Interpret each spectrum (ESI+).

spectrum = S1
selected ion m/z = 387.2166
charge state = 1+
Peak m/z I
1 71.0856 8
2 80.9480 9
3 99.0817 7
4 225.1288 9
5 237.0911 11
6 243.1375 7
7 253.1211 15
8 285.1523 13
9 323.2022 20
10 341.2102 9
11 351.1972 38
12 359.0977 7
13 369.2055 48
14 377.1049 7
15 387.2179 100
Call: Composition C23H31O5+; not identified further. RT 811 s. Energy setting: 32.

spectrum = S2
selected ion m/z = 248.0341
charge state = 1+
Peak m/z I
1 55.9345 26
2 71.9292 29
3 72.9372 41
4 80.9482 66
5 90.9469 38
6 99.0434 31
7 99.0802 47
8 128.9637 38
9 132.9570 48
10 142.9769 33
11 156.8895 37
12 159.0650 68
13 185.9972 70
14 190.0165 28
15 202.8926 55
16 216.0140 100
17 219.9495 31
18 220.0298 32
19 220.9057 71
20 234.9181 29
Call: Likely inorganic or metal-containing ion. Confidence 0.80. RT 811 s. Energy setting: 32.

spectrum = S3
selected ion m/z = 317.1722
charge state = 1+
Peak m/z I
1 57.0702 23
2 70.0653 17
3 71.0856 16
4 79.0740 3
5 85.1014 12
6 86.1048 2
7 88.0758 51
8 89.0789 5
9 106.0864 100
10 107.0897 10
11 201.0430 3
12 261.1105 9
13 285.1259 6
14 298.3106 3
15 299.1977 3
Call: Fragments with one fitting formula: 106.0864 C4H12NO2+, 88.0758 C4H10NO+, 85.1014 C6H13+, 71.0856 C5H11+, 70.0653 C4H8N+, 57.0702 C4H9+. Often a marker: 70.0653 (proline immonium); isomers are possible. The spectrum may be mixed. RT 811 s. Energy setting: 32.

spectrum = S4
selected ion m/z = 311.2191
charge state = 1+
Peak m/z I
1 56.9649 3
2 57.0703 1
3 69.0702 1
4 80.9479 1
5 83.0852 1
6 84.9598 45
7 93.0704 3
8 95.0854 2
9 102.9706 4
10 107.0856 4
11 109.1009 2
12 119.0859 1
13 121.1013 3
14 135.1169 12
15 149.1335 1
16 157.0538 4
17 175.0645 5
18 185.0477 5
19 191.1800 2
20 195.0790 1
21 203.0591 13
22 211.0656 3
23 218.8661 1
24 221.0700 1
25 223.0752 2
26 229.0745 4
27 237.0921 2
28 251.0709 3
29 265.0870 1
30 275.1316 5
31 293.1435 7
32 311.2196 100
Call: Fragments with one fitting formula: 107.0856 C8H11+, 95.0854 C7H11+, 93.0704 C7H9+. The spectrum may be mixed. RT 812 s. Energy setting: 32.

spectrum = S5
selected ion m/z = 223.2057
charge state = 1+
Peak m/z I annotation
1 55.0546 1
2 57.0702 8 C4H9+
3 59.0494 10 C3H7O+
4 69.0700 4 C5H9+
5 73.0648 28 C4H9O+
6 81.0696 1
7 83.0855 6 C6H11+
8 84.9599 5
9 93.0699 3 C7H9+
10 95.0854 3 C7H11+
11 107.0856 13 C8H11+
12 109.1015 4 C8H13+
13 111.0802 4 C7H11O+
14 115.1120 7 C7H15O+
15 119.0855 2
16 121.1012 15 C9H13+
17 123.1167 2
18 125.0961 5 C8H13O+
19 135.1169 57 C10H15+
20 137.0963 2
21 137.1325 2
22 139.1118 15 C9H15O+
23 149.1323 6 C11H17+
24 153.1274 2
25 167.0863 6
26 167.1429 17 C11H19O+
27 173.0478 2
28 180.1512 2
29 181.1590 8 C12H21O+
30 191.1796 18 C14H23+
31 195.0809 5
32 207.0317 4
33 208.9777 2
34 209.0163 3
35 213.0119 2
36 223.2060 100 precursor
Call: C15H27O+; most likely C15H26O as [M+H]+. No structure assigned. Confidence 0.82. The spectrum may be mixed. RT 812 s. Energy setting: 32.

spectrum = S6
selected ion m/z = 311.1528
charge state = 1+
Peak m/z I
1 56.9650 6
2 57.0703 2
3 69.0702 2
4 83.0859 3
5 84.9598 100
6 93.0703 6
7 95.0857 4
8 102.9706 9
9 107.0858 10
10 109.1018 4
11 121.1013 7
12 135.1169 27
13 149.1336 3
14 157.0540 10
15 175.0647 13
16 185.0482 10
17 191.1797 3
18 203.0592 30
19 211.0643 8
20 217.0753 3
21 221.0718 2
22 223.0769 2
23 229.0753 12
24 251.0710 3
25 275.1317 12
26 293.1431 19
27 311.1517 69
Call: Fragments with one fitting formula: 135.1169 C10H15+, 121.1013 C9H13+, 107.0858 C8H11+, 93.0703 C7H9+. The spectrum may be mixed. RT 812 s. Energy setting: 32.

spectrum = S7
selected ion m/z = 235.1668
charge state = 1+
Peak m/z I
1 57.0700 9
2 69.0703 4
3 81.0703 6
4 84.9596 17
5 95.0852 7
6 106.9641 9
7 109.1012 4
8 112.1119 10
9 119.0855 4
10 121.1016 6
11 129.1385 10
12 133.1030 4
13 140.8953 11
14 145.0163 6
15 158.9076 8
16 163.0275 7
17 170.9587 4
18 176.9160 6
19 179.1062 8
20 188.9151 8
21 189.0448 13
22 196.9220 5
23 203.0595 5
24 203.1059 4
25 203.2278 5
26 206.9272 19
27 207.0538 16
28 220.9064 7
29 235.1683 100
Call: Fragments with one fitting formula: 129.1385 C7H17N2+, 112.1119 C7H14N+, 109.1012 C8H13+, 95.0852 C7H11+, 81.0703 C6H9+, 69.0703 C5H9+, 57.0700 C4H9+. The spectrum may be mixed. RT 812 s. Energy setting: 32.

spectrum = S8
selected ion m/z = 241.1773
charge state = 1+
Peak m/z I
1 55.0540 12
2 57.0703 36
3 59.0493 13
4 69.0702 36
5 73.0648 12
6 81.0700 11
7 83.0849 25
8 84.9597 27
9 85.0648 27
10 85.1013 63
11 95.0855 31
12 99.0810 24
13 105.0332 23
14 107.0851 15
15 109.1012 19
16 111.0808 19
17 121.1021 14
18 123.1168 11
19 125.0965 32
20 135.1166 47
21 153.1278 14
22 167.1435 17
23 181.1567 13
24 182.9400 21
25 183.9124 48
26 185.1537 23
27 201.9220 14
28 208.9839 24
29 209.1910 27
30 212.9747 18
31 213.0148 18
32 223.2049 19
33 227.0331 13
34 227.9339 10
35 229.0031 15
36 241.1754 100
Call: Fragments with one fitting formula: 167.1435 C11H19O+, 85.1013 C6H13+, 73.0648 C4H9O+, 59.0493 C3H7O+, 57.0703 C4H9+. The spectrum may be mixed. RT 812 s. Energy setting: 32.

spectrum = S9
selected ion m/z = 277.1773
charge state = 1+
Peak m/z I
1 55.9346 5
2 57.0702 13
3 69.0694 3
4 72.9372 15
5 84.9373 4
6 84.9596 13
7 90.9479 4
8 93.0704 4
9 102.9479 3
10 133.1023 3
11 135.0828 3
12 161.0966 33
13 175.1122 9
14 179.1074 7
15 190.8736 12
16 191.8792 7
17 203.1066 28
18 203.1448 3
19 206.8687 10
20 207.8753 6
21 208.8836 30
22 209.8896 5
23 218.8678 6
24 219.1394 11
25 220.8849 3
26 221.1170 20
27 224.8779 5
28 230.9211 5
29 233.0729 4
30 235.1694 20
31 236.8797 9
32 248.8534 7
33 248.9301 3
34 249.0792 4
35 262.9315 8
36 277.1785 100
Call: Composition C15H26NaO3+; not identified further. Another ion of the same compound would help confirm this. The spectrum may be mixed. RT 813 s. Energy setting: 32.

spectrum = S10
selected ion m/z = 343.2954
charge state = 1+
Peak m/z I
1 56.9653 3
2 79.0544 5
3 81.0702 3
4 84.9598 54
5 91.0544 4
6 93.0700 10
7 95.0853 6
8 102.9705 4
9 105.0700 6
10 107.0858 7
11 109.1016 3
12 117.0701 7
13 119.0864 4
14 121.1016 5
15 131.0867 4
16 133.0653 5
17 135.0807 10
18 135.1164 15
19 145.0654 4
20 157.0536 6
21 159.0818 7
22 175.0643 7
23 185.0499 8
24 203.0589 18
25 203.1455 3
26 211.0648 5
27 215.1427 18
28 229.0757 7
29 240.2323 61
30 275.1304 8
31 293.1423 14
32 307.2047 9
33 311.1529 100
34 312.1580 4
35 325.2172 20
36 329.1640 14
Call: Composition C19H39N2O3+; not identified further. This scan alone may not settle the call. Much of the strong signal is not assigned to this ion. The spectrum may be mixed. RT 813 s. Energy setting: 32.

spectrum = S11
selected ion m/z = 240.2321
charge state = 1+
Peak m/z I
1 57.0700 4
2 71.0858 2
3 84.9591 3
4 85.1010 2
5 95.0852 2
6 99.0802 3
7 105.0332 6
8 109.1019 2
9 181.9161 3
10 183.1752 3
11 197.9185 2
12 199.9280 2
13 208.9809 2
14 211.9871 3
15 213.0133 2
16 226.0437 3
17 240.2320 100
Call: Tentative composition C15H30NO+. The spectrum may be mixed. RT 813 s. Energy setting: 32.

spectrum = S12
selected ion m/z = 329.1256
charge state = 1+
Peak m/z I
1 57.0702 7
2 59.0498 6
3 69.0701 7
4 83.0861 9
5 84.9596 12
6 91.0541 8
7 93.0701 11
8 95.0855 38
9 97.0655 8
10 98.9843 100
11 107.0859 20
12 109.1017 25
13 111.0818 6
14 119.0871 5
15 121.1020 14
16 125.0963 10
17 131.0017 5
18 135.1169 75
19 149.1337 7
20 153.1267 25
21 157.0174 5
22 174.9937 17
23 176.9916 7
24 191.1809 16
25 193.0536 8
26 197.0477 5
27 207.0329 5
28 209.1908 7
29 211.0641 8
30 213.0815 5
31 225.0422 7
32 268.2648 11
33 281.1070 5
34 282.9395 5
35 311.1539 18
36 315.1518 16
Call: Fragments with one fitting formula: 135.1169 C10H15+, 125.0963 C8H13O+, 109.1017 C8H13+, 107.0859 C8H11+, 97.0655 C6H9O+, 95.0855 C7H11+, 93.0701 C7H9+, 91.0541 C7H7+, 83.0861 C6H11+, 69.0701 C5H9+, 59.0498 C3H7O+, 57.0702 C4H9+. Formula candidates: C15H22ClN2O4+, score 0.16. RT 813 s. Energy setting: 32.

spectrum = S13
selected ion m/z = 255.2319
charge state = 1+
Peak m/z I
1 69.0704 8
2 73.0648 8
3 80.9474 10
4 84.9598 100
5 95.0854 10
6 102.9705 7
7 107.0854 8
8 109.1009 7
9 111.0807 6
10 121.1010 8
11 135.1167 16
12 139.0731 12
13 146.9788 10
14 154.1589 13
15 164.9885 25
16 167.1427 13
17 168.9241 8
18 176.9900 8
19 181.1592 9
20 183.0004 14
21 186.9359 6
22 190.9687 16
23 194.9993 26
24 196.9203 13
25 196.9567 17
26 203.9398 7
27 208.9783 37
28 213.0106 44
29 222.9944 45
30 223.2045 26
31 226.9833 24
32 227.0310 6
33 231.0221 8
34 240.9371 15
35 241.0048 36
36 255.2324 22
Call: Composition C16H31O2+; not identified further. This scan alone may not settle the call. Much of the strong signal is not assigned to this ion. The spectrum may be mixed. RT 814 s. Energy setting: 32.

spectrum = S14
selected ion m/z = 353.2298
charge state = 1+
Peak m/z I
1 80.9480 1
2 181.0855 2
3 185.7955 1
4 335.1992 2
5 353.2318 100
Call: Tentative composition C18H34NaO5+. This scan alone may not settle the call. RT 814 s. Energy setting: 32.

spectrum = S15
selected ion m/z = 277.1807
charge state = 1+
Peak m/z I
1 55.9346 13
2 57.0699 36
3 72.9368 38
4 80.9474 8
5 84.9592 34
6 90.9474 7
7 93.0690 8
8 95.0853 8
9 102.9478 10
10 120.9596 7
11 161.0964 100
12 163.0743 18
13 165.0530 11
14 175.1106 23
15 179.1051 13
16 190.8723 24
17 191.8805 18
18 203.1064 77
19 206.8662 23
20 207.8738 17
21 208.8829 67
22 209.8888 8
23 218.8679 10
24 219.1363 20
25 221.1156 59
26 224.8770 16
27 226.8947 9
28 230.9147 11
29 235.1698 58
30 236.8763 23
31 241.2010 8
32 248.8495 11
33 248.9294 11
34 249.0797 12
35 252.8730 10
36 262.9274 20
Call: Precursor loses C2H2O to 235.1698. Fragments with one fitting formula: 95.0853 C7H11+, 57.0699 C4H9+. The spectrum may be mixed. RT 814 s. Energy setting: 32.

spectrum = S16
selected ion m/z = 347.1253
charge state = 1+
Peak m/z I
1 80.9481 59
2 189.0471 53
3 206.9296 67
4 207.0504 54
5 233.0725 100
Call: Tentative composition C20H20NaO4+. Another ion of the same compound would help confirm this. RT 815 s. Energy setting: 32.

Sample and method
Mass spectrometer: Thermo Q Exactive HF-X Orbitrap
Run type: pooled QC
Sample: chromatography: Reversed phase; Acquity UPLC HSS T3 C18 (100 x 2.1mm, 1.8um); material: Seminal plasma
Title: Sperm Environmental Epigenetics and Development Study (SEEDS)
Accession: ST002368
